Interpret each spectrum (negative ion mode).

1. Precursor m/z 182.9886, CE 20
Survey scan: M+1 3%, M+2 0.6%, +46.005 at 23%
intense (> 20 %):
68.995 [CF3-] 112.985 [C2F3O2- loss of CHF3]
faint (≤ 5 %):
116.995
Interpretation: The ion is C3HF6O2-. Eluted at 811 s.

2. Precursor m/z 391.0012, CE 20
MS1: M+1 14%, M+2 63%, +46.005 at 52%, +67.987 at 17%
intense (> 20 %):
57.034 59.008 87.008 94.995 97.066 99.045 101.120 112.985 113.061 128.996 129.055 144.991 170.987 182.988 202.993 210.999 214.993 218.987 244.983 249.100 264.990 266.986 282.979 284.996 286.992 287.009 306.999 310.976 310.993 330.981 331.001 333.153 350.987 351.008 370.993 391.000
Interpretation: Neutral losses: HF to 370.993. Eluted at 811 s.

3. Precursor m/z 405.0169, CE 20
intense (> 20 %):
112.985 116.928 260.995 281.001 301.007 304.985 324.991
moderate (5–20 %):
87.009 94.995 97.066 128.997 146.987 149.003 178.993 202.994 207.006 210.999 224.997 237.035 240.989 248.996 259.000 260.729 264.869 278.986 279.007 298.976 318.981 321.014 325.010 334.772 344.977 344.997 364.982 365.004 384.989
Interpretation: No annotation. The spectrum may be mixed. Eluted at 812 s.

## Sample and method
Sample origin: Homo sapiens
Instrument: Thermo Orbitrap Fusion Lumos Tribrid
Preparation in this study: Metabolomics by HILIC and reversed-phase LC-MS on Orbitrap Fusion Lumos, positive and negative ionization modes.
Material: CAR-T cells
Method: reversed-phase negative mode
Treatment: untreated control
Health: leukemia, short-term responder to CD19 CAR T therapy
Run details: outcome: Short term responders
Title: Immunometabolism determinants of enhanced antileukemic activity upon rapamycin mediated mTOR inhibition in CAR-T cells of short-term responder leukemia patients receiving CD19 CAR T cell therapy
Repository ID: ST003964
